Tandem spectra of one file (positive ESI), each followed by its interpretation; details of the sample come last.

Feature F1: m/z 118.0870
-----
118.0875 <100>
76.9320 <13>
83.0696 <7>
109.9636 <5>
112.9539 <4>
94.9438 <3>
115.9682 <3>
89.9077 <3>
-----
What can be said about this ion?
Ion formula C5H12NO2+; adduct and structure open. This scan alone may not settle the call. It comes off at 547 s.

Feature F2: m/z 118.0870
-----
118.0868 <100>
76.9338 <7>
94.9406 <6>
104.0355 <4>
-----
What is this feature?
Best ion formula, uncertain: C5H12NO2+. It comes off at 548 s.

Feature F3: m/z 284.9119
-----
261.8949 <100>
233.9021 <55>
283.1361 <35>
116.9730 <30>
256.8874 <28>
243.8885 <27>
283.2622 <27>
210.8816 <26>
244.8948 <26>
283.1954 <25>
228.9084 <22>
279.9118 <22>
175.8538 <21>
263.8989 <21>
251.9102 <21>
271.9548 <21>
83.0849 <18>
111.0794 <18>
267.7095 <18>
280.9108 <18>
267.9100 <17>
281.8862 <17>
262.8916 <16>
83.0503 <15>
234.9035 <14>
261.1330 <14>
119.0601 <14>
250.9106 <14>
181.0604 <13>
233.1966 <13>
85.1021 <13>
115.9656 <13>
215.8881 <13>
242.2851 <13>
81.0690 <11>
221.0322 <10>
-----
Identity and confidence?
Unassigned. It comes off at 548 s.

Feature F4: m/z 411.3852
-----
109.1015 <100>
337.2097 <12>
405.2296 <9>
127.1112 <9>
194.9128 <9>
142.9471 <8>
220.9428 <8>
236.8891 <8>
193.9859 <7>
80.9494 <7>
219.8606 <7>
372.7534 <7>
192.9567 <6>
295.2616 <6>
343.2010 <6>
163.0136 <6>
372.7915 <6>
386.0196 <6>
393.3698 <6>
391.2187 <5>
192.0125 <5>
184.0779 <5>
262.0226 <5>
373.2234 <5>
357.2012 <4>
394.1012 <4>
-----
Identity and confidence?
Best ion formula, uncertain: C26H51O3+. It comes off at 551 s.
Peak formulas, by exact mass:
295.2616: C19H35O2+
127.1112: C8H15O+
109.1015: C8H13+
Ranked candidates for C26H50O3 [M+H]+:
0.09 6-(oxiran-2-yl)hexyl octadecanoate, CCCCCCCCCCCCCCCCCC(=O)OCCCCCCC1CO1
0.05 4-(oxolan-2-yl)butan-2-yl octadecanoate, CCCCCCCCCCCCCCCCCC(=O)OC(C)CCC1CCCO1
0.86 not listed

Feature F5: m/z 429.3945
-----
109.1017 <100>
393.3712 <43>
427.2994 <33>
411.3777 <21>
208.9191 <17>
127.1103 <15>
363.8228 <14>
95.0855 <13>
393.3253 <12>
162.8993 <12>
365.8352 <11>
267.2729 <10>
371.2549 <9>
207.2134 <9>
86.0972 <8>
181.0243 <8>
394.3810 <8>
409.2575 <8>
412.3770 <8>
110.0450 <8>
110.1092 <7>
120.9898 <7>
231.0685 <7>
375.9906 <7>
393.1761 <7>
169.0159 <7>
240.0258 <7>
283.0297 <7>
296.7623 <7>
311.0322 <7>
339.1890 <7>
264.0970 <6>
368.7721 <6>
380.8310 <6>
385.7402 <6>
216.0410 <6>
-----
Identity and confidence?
Best ion formula, uncertain: C26H53O4+. It comes off at 553 s.
Peak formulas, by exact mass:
393.3712: C26H49O2+ (2 H2O lost)
109.1017: C8H13+
95.0855: C7H11+

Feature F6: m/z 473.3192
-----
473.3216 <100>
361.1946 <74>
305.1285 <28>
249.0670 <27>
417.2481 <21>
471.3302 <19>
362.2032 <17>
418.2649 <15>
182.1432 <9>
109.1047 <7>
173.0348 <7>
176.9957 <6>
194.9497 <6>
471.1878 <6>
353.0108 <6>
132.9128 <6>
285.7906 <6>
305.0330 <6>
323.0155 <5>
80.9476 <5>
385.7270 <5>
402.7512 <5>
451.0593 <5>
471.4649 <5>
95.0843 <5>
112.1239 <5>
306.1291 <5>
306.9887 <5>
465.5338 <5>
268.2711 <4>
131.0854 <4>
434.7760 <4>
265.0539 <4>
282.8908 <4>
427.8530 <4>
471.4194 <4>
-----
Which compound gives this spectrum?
C29H46O3P+; most likely C29H45O3P as [M+H]+. No structure assigned. Likely class: Benzene and substituted derivatives. This scan alone may not settle the call. It comes off at 557 s.
Peak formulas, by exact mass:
473.3216: C29H46O3P+ (precursor)
418.2649: C25H39O3P+•
362.2032: C21H31O3P+•
361.1946: C21H30O3P+
305.1285: C17H22O3P+
249.0670: C13H14O3P+
131.0854: C10H11+
Ranked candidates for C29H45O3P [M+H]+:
0.22 CC(C)(C)c1ccc(OP(C)(=O)Oc2ccc(C(C)(C)C)cc2C(C)(C)C)c(C(C)(C)C)c1
0.12 bis(2,4-ditert-butylphenyl) methyl phosphite, COP(Oc1ccc(C(C)(C)C)cc1C(C)(C)C)Oc1ccc(C(C)(C)C)cc1C(C)(C)C
0.10 Cc1cc(C(C)(C)C)c(OP(O)Oc2ccc(C(C)(C)C)cc2C(C)(C)C)c(C(C)(C)C)c1
0.56 not listed

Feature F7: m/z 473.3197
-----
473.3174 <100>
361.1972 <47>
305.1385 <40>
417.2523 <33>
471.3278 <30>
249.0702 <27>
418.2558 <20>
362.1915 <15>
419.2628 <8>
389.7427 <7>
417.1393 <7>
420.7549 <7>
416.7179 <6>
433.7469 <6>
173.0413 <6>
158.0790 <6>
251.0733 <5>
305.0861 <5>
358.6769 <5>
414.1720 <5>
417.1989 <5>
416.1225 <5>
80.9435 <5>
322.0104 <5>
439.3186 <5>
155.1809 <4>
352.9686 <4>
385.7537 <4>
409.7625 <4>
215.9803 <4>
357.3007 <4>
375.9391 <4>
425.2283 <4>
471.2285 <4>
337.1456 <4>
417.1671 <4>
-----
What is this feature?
Ion formula C29H46O3P+; adduct and structure open. This scan alone may not settle the call. It comes off at 559 s.

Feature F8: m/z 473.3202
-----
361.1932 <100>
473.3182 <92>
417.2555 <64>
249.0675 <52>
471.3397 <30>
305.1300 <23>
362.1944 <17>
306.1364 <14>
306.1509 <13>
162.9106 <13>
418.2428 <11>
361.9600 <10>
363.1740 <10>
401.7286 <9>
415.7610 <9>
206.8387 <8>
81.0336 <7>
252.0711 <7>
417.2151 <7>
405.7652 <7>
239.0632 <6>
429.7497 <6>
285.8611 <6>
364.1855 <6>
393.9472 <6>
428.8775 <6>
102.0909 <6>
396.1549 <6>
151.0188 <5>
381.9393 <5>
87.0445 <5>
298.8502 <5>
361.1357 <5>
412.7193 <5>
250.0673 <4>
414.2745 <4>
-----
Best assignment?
C29H46O3P+; most likely C29H45O3P as [M+H]+. No structure assigned. Likely class: Benzene and substituted derivatives. This scan alone may not settle the call. It comes off at 560 s.
Peak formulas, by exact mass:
473.3182: C29H46O3P+ (precursor)
417.2555: C25H38O3P+ (C4H8 lost)
361.1932: C21H30O3P+
306.1364: C17H23O3P+•
305.1300: C17H22O3P+
249.0675: C13H14O3P+
Ranked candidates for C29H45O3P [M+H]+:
0.20 CC(C)(C)c1ccc(OP(C)(=O)Oc2ccc(C(C)(C)C)cc2C(C)(C)C)c(C(C)(C)C)c1
0.11 bis(2,4-ditert-butylphenyl) methyl phosphite, COP(Oc1ccc(C(C)(C)C)cc1C(C)(C)C)Oc1ccc(C(C)(C)C)cc1C(C)(C)C
0.09 Cc1cc(C(C)(C)C)c(OP(O)Oc2ccc(C(C)(C)C)cc2C(C)(C)C)c(C(C)(C)C)c1
0.60 not listed

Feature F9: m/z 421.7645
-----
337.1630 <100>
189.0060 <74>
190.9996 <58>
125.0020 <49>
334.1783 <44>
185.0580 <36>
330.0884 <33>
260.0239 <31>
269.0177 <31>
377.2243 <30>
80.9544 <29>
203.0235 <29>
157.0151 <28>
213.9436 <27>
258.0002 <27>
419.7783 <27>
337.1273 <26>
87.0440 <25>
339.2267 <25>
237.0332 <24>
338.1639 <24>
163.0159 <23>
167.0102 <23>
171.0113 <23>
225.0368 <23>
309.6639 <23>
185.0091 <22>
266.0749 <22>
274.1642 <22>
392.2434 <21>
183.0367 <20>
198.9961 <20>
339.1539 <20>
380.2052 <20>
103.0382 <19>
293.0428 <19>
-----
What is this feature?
Unknown. It comes off at 563 s.

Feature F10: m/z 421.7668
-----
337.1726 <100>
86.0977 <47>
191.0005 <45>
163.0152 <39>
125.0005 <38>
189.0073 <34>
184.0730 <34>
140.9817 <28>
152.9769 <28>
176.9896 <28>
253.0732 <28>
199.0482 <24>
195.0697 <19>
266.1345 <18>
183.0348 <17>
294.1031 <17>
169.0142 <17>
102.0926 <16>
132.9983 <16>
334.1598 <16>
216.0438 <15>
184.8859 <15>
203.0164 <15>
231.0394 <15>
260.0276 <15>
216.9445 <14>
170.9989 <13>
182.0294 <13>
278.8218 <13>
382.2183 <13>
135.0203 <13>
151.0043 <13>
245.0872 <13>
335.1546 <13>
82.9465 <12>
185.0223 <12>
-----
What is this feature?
No annotation. It comes off at 566 s.

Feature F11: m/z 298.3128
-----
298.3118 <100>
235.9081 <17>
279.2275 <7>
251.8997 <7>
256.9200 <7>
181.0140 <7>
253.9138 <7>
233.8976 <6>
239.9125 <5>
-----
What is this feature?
Best ion formula, uncertain: C19H40NO+. This scan alone may not settle the call. It comes off at 571 s.

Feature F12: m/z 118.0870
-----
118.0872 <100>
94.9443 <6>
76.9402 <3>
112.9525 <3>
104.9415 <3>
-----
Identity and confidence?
Best ion formula, uncertain: C5H12NO2+. It comes off at 578 s.

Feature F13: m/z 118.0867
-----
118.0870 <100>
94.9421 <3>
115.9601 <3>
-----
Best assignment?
Ion formula C5H12NO2+; adduct and structure open. It comes off at 579 s.

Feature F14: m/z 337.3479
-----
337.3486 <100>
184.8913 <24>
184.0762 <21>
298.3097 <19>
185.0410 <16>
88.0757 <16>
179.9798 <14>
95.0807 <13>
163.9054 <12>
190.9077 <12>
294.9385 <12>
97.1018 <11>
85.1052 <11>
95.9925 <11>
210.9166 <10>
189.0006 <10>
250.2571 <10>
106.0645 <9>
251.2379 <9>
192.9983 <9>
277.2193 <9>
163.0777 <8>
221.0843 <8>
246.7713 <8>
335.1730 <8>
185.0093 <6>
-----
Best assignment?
No confident match or formula. It comes off at 585 s.

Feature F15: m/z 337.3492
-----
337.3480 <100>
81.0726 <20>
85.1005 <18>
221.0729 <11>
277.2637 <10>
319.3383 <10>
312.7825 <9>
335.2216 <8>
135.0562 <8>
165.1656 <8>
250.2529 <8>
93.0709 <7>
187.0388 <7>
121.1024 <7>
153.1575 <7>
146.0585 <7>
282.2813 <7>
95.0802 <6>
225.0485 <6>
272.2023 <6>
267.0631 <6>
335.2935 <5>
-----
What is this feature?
Precursor loses H2O to 319.3383. It comes off at 586 s.

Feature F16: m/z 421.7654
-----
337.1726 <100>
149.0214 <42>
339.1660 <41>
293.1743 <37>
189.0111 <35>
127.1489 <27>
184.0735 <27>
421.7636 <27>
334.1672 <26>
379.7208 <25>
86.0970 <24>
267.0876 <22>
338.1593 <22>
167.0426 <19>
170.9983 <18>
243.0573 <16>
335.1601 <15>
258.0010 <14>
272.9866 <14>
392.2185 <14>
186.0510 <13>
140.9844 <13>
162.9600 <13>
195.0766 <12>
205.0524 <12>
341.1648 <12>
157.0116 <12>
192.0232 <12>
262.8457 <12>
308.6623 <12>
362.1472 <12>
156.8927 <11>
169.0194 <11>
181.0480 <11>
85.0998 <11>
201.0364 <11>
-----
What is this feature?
Precursor loses C3H6 to 379.7208. It comes off at 597 s.

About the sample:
Organism: Mus musculus
Mass spectrometer: maXis
Study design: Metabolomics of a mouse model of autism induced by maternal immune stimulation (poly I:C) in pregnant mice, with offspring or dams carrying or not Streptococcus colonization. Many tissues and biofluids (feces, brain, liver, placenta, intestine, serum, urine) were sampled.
Run details: material: serum; treatment: saline, Streptococcus
Title: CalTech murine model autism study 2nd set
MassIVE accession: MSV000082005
